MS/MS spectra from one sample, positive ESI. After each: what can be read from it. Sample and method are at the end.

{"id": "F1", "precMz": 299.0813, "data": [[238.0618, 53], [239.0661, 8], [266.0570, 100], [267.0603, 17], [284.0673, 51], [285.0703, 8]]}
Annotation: Likely metal adduct ion. Retention time: 13.4 min.

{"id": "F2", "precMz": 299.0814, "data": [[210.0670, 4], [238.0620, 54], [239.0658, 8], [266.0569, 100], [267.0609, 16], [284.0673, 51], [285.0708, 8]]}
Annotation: Likely metal adduct ion. Retention time: 13.4 min.

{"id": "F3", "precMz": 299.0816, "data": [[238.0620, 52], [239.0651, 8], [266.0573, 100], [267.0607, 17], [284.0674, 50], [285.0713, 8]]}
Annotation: Likely metal adduct ion. Retention time: 13.4 min.

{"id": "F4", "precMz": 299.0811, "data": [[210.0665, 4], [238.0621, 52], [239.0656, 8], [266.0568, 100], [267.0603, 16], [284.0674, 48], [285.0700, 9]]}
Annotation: Likely metal adduct ion. Retention time: 13.4 min.

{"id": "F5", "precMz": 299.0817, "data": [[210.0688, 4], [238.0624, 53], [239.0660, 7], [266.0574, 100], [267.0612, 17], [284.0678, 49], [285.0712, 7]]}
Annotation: Likely metal adduct ion. Retention time: 13.5 min.

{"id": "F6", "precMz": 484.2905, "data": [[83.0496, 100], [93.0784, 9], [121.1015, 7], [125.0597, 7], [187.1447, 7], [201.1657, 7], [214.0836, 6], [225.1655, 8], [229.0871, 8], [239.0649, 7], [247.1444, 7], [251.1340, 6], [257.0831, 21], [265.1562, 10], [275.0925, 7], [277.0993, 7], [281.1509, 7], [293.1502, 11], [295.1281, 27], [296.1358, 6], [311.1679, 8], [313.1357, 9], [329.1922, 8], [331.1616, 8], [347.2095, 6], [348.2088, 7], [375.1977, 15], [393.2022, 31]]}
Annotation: Tentative composition C25H42NO8+. Retention time: 17.7 min.
Fragment ions: 83.0496 = C5H7O+; 125.0597 = C7H9O2+; 201.1657 = C15H21+; 225.1655 = C17H21+; 229.0871 = C14H13O3+; 265.1562 = C19H21O+; 296.1358 = C11H22NO8+; 311.1679 = C13H27O8+; 329.1922 = C17H29O6+; 375.1977 = C18H31O8+

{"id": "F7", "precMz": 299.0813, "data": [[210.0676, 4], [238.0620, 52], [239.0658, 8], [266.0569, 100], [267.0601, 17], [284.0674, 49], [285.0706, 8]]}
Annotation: Likely metal adduct ion. Retention time: 13.4 min.

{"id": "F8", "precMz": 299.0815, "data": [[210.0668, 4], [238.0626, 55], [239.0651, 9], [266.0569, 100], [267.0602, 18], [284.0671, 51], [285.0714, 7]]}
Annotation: Likely metal adduct ion. Retention time: 13.4 min.

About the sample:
Species: Eremophila tietkensii
Acquired on: micrOTOF-Q II
Study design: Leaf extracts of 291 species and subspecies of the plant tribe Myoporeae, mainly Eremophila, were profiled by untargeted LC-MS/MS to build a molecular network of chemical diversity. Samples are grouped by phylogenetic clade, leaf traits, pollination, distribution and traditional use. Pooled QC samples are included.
Material: leaf extract
Setting: eremean
Phylogenetic clade: h11
Data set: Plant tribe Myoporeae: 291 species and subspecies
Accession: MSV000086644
